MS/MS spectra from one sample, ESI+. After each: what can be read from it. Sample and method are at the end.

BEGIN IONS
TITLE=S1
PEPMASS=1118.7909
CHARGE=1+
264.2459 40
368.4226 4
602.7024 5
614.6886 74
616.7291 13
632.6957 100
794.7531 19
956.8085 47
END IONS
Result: The ion is C60H112NO17+. This scan alone may not settle the call. Retention 62.0 min.

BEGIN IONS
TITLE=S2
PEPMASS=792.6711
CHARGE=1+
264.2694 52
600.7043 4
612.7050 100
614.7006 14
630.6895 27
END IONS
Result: Ion formula probably C48H90NO7+. Some main peaks are unassigned, so the spectrum may be mixed. Retention 61.7 min.

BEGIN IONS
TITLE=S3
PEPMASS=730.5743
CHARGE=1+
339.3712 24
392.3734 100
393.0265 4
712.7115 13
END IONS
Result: The ion is C41H81NO7P+. This scan alone may not settle the call. Some main peaks are unassigned, so the spectrum may be mixed. Retention 61.8 min.

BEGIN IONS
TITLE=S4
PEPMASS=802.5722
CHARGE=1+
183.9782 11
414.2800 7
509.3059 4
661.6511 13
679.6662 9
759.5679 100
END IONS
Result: Likely formula C45H82NO7P ([M+Na]+, ion C45H82NNaO7P+). Class: Glycerophospholipids. This scan alone may not settle the call. Retention 61.6 min.
Assigned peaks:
759.5679: C44H81NaO6P+ (HNCO lost)
414.2800: C29H36NO+

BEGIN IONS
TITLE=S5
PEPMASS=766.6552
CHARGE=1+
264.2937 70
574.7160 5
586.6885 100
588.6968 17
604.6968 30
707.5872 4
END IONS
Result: The ion is C46H88NO7+. This scan alone may not settle the call. Some main peaks are unassigned, so the spectrum may be mixed. Retention 61.7 min.

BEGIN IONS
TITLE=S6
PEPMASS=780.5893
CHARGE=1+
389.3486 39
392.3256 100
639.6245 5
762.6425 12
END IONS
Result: Ion formula probably C45H83NO7P+. Retention 61.6 min.

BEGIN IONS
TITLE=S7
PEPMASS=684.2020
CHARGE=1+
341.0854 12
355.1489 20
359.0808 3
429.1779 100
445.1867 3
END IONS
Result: Reads as siloxane background ion. This scan alone may not settle the call. Retention 61.6 min.

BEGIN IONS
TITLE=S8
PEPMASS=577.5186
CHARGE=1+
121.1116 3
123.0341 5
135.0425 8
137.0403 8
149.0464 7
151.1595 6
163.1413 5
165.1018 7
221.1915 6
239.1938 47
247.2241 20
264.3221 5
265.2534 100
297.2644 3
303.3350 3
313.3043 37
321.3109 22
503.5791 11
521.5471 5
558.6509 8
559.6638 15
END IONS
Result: Ion formula probably C37H69O4+. Retention 61.8 min.

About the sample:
Species: Homo sapiens
Instrument: LTQ Orbitrap Velos
Preparation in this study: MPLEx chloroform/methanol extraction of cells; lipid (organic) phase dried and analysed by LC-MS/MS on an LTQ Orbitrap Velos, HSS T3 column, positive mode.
Time: 0 h
Material: primary lung fibroblasts
Treatment: icMERS-CoV infection
Method: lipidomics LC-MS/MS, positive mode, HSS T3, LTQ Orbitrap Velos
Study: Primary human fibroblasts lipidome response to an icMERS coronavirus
